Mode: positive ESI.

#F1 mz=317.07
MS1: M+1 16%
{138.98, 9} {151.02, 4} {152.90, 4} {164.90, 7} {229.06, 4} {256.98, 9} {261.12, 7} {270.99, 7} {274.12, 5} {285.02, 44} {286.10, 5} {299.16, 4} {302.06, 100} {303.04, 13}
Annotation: Ion formula probably C16H13O7+. This spectrum alone may not be enough to confirm it. Observed at 2970 s. Collision energy 35.

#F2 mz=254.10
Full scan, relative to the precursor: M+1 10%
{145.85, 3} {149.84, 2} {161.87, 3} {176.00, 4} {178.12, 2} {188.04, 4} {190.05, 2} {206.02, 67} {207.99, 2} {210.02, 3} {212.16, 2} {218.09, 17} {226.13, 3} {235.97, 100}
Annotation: Ion formula probably C12H16NO5+. This spectrum alone may not be enough to confirm it. Observed at 2831 s. Collision energy 35.

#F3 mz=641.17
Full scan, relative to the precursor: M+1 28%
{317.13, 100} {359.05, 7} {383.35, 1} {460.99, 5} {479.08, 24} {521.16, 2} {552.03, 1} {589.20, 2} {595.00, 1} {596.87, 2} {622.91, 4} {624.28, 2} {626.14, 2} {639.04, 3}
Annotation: Ion formula probably C28H33O17+. This spectrum alone may not be enough to confirm it. (p = 0.66). Observed at 2952 s. Collision energy 35.

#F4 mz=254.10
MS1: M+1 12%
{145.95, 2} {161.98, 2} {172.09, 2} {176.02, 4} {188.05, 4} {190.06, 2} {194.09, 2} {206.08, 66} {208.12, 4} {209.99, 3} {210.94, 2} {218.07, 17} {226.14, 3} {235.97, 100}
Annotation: Ion formula probably C12H16NO5+. This spectrum alone may not be enough to confirm it. Observed at 2819 s. Collision energy 35.

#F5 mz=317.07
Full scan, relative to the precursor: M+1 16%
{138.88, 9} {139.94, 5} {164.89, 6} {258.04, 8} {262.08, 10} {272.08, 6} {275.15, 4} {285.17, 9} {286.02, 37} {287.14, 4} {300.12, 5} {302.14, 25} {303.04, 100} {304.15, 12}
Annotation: Ion formula probably C16H13O7+. This spectrum alone may not be enough to confirm it. Observed at 2952 s. Collision energy 35.

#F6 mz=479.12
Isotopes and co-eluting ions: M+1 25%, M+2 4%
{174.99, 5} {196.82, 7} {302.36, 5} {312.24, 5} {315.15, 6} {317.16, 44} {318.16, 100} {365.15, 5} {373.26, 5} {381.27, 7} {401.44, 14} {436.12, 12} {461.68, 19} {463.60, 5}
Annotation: Ion formula probably C22H23O12+. This spectrum alone may not be enough to confirm it. Observed at 3009 s. Collision energy 35.

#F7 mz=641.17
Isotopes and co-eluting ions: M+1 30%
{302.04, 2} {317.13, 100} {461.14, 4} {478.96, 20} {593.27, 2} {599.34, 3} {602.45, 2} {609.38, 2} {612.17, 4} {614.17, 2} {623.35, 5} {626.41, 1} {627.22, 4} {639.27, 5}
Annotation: Ion formula probably C28H33O17+. This spectrum alone may not be enough to confirm it. (p = 0.62). Observed at 2956 s. Collision energy 35.

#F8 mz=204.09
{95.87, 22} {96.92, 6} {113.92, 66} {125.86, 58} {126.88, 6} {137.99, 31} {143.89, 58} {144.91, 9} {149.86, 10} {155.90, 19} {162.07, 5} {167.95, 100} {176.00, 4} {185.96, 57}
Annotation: Ion formula probably C8H14NO5+. This spectrum alone may not be enough to confirm it. Observed at 2804 s. Collision energy 35.

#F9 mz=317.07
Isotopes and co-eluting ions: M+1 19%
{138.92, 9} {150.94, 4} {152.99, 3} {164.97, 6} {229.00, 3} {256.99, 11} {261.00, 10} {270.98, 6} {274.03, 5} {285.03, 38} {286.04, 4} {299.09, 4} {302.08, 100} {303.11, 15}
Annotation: Ion formula probably C16H13O7+. This spectrum alone may not be enough to confirm it. Observed at 2937 s. Collision energy 35.

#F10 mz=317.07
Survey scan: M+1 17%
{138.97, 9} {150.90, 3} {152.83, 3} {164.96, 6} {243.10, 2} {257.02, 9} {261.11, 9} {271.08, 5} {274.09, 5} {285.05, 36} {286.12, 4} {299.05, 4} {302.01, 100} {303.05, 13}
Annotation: Ion formula probably C16H13O7+. This spectrum alone may not be enough to confirm it. Observed at 2962 s. Collision energy 35.

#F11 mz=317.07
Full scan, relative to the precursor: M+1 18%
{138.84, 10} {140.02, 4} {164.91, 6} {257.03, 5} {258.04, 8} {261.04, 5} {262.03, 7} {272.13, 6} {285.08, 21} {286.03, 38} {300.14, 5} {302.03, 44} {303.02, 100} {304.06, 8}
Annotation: Ion formula probably C16H13O7+. This spectrum alone may not be enough to confirm it. Observed at 2945 s. Collision energy 35.

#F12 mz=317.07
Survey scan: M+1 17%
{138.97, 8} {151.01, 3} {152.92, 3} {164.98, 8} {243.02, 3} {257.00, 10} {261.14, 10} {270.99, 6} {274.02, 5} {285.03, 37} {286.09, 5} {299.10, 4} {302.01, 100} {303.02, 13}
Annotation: Ion formula probably C16H13O7+. This spectrum alone may not be enough to confirm it. Observed at 2966 s. Collision energy 35.

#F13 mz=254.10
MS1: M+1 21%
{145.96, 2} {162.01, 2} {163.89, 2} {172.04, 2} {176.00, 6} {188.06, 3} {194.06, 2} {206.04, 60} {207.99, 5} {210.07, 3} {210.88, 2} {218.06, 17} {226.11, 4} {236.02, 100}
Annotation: Ion formula probably C12H16NO5+. This spectrum alone may not be enough to confirm it. Observed at 3089 s. Collision energy 35.

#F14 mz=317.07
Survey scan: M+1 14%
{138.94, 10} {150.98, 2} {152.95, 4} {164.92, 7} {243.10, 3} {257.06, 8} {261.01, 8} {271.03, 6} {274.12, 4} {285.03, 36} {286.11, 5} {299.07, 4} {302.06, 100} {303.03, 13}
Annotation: Ion formula probably C16H13O7+. This spectrum alone may not be enough to confirm it. Observed at 2933 s. Collision energy 35.

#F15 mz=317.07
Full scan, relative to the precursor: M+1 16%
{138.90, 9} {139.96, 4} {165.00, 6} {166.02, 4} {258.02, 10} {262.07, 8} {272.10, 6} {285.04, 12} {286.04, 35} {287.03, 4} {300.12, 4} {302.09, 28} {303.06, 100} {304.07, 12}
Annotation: Ion formula probably C16H13O7+. This spectrum alone may not be enough to confirm it. Observed at 2949 s. Collision energy 35.

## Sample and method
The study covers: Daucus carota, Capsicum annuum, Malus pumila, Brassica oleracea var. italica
Instrument: LTQ-FT (Thermo Fisher Scientific)
Run details: tissue: peeled bulb; organism: Allium cepa; isolate: KDRI2022_SE62_KP012
Data set: LC-MS analysis of 15 vegetables and fruits
Repository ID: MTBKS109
